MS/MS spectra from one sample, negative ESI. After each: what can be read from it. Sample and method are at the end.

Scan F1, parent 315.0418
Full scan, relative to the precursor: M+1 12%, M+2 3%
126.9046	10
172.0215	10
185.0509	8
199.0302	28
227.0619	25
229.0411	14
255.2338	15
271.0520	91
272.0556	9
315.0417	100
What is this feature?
Neutral losses: CO2 to 271.0520, C3H2O3 to 229.0411. Formula candidates: C10H11N4O6S- (score 0.57, explains 71%). If right, neutral C10H12N4O6S, [M-H]-. Assuming C10H11N4O6S-: fragments: 271.0520 C9H11N4O4S-, 229.0411 C7H9N4O3S-, 227.0619 C8H11N4O2S-, 185.0509 C6H9N4OS-. It comes off at 8.0 min.

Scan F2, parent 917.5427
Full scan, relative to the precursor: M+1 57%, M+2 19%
241.0124	2
290.0894	1
335.2251	1	C20H31O4-
419.2558	1
581.3121	1	C27H50O11P-
633.2755	1
842.5556	2
843.5612	2
844.5685	1
917.5421	100	C47H82O15P- precursor
Which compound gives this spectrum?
Ion C47H82O15P-, likely [M-H]- of C47H83O15P; structure open. Class: Glycerophospholipids. It comes off at 8.0 min.

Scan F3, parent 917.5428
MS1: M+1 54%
241.0116	2	C6H10O8P-
283.2636	1	C18H35O2-
290.0874	1
335.2238	2	C20H31O4-
581.3101	1	C27H50O11P-
838.5250	1
842.5555	1
843.5628	2
844.5695	1
917.5411	100	C47H82O15P- precursor
Annotation?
Ion C47H82O15P-, likely [M-H]- of C47H83O15P; structure open. Class: Glycerophospholipids. It comes off at 8.0 min.

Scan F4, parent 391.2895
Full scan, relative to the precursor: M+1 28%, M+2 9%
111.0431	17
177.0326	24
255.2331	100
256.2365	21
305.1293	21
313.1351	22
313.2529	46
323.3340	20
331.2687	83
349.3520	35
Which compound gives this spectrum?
Neutral losses: C2H4O2 to 331.2687. It comes off at 8.0 min.

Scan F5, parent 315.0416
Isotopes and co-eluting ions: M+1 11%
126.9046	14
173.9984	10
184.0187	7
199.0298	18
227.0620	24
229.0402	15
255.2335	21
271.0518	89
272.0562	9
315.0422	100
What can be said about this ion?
Neutral losses: CO2 to 271.0518, C3H2O3 to 229.0402. Formula candidates: C10H11N4O6S- (score 0.27, explains 73%). It comes off at 8.0 min.

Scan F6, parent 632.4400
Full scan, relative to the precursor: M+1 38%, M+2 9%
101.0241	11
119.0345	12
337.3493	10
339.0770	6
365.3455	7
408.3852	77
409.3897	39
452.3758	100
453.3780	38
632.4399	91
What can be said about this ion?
Neutral losses: C6H12O6 to 452.3758. Formula candidates: C33H62NO10- (score 0.48, explains 94%). It comes off at 8.0 min.

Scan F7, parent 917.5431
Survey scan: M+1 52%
241.0110	2	C6H10O8P-
283.2640	1	C18H35O2-
335.2226	1	C20H31O4-
419.2597	1
581.3121	1	C27H50O11P-
633.2672	1	C29H46O13P-
843.5585	1
917.5419	100	C47H82O15P- precursor
What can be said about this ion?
Ion C47H82O15P-, likely [M-H]- of C47H83O15P; structure open. Class: Glycerophospholipids. It comes off at 8.0 min.

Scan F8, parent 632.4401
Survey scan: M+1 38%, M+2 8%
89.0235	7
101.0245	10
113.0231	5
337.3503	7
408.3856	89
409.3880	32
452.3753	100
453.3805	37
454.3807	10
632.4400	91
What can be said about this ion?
Neutral losses: C6H12O6 to 452.3753. Formula candidates: C33H62NO10- (score 0.66, explains 95%). Assuming C33H62NO10-: fragment formulas: 452.3753 C27H50NO4-, 408.3856 C26H50NO2-, 337.3503 C23H45O-, 113.0231 C5H5O3-, 101.0245 C4H5O3-, 89.0235 C3H5O3-. It comes off at 8.0 min.

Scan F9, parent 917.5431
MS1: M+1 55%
241.0114	2	C6H10O8P-
283.2643	1	C18H35O2-
290.0892	1
335.2232	1	C20H31O4-
336.2257	1
419.2568	1
581.3110	1	C27H50O11P-
633.2713	1
843.5582	1
917.5430	100	C47H82O15P- precursor
Annotation?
Ion C47H82O15P-, likely [M-H]- of C47H83O15P; structure open. Class: Glycerophospholipids. It comes off at 8.1 min.

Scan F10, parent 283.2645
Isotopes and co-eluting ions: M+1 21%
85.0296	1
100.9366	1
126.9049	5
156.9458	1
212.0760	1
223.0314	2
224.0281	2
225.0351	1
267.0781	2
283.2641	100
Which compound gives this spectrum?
Not annotated. It comes off at 8.1 min.

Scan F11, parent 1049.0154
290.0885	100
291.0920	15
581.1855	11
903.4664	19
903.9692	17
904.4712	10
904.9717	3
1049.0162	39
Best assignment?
Likely multiply charged ion. Another ion of the same compound would help confirm this. The spectrum may be mixed. It comes off at 8.1 min.

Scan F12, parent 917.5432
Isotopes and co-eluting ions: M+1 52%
241.0111	2	C6H10O8P-
283.2644	1	C18H35O2-
290.0871	2
335.2229	2	C20H31O4-
419.2561	1
581.1894	1
581.3129	1
623.1977	1
843.5597	1
917.5431	100	C47H82O15P- precursor
What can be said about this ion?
Ion C47H82O15P-, likely [M-H]- of C47H83O15P; structure open. Class: Glycerophospholipids. It comes off at 8.1 min.

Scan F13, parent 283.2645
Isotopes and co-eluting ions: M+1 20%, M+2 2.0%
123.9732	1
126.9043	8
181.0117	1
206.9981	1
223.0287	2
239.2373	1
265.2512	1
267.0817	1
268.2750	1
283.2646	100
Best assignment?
Neutral losses: H2O to 265.2512. It comes off at 8.1 min.

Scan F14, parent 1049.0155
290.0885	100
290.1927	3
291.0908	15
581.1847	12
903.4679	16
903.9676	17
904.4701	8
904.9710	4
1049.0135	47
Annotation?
Likely multiply charged ion. Another ion of the same compound would help confirm this. The spectrum may be mixed. It comes off at 8.1 min.

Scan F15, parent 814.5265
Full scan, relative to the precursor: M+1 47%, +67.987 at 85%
281.2482	4	C18H33O2-
283.2646	14	C18H35O2-
351.2192	8	C20H31O5-
367.2150	3	C20H31O6-
464.3158	4	C23H47NO6P-
480.3097	4	C23H47NO7P-
731.4881	7	C39H72O10P- loss of C4H5NO
796.5160	6	C43H75NO10P- loss of H2O
797.5199	4
814.5260	100	C43H77NO11P- precursor
Best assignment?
Ion C43H77NO11P-, likely [M-H]- of C43H78NO11P; structure open. It comes off at 8.1 min.
Structure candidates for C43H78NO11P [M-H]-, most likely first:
  CCCCCCCCCCCCCCCCCC(=O)OCC(COP(=O)(O)OCCN)OC(=O)CCCC=CCC1C(O)CC(=O)C1C=CC(O)CCCCC, p=13%
  CCCCCCCCCCCCCCCCCC(=O)OC(COC(=O)CCCC=CCC1C(O)CC(=O)C1C=CC(O)CCCCC)COP(=O)(O)OCCN, p=3%
  something else, p=84%

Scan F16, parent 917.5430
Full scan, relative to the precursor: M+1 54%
241.0118	2	C6H10O8P-
272.0784	2
283.2657	1	C18H35O2-
290.0884	9
291.0931	1
332.0988	2
335.2226	2	C20H31O4-
581.1843	5
623.1963	3
917.5412	100	C47H82O15P- precursor
Which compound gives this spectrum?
A weak lead: PI 38:4;O2, C47H83O15P, [M-H]-. It comes off at 8.1 min.

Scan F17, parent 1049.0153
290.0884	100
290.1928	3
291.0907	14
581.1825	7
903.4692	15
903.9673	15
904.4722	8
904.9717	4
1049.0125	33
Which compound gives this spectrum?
Likely multiply charged ion. Another ion of the same compound would help confirm this. The spectrum may be mixed. It comes off at 8.1 min.

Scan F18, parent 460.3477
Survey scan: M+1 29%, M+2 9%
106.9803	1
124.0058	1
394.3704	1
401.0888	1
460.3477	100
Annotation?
Ion formula probably C25H50NO4S-. It comes off at 8.1 min.

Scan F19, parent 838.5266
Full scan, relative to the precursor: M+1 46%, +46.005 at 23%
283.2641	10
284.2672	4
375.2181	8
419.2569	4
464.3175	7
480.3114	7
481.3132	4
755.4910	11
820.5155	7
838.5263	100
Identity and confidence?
Neutral losses: H2O to 820.5155. It comes off at 8.1 min.

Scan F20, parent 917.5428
241.0124	2
272.0786	2
290.0887	14
291.0909	2
332.0989	3
335.2223	2	C20H31O4-
581.1857	6
623.1964	6
624.1999	2
917.5423	100	C47H82O15P- precursor
What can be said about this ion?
A weak lead: PI 38:4;O2, C47H83O15P, [M-H]-. The spectrum may be mixed. It comes off at 8.1 min.

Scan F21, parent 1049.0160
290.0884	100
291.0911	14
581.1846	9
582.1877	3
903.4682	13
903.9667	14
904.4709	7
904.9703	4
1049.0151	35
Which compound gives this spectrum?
Likely multiply charged ion. Another ion of the same compound would help confirm this. The spectrum may be mixed. It comes off at 8.1 min.

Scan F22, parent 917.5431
241.0120	2	C6H10O8P-
272.0766	3
290.0883	13
332.0996	4
581.1851	9
581.3135	1
582.1891	3
623.1948	5
624.1965	2
917.5428	100	C47H82O15P- precursor
Best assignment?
A weak lead: PI 38:4;O2, C47H83O15P, [M-H]-. The spectrum may be mixed. It comes off at 8.2 min.

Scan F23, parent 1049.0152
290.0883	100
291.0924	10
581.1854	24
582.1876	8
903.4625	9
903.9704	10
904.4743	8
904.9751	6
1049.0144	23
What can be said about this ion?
Likely multiply charged ion. Another ion of the same compound would help confirm this. The spectrum may be mixed. It comes off at 8.2 min.

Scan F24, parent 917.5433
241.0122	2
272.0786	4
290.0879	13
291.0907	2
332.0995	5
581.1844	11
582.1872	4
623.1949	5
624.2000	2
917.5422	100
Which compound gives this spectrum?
A weak lead: PI 38:4;O2, C47H83O15P, [M-H]-. The spectrum may be mixed. It comes off at 8.2 min.

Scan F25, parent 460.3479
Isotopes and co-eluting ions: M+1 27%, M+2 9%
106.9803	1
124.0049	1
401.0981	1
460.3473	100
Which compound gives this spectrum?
Ion C25H50NO4S-, likely [M-H]- of C25H51NO4S; structure open. It comes off at 8.2 min.

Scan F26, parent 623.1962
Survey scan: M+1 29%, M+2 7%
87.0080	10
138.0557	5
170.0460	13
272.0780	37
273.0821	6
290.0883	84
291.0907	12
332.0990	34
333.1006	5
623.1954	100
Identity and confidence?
Formula candidates: C24H35N2O17- (score 0.29, explains 95%). It comes off at 8.2 min.

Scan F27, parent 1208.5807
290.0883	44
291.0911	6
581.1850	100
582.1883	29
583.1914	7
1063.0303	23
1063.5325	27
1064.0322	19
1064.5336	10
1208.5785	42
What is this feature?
Likely multiply charged ion. Another ion of the same compound would help confirm this. The spectrum may be mixed. It comes off at 8.3 min.

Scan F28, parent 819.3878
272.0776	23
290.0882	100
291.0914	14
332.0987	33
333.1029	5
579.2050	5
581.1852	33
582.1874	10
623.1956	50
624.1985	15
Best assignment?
Likely multiply charged ion. Another ion of the same compound would help confirm this. The spectrum may be mixed. It comes off at 8.3 min.

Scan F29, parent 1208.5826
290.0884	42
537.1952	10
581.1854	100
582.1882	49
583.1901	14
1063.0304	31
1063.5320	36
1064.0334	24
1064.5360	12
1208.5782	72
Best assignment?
Likely multiply charged ion. Another ion of the same compound would help confirm this. The spectrum may be mixed. It comes off at 8.3 min.

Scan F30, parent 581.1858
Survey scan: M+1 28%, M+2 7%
87.0082	6	C3H3O3-
170.0452	8	C7H8NO4-
290.0880	100	C11H16NO8-
291.0918	16
581.1846	49	C22H33N2O16- precursor
Identity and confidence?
Ion formula probably C22H33N2O16-. It comes off at 8.3 min.
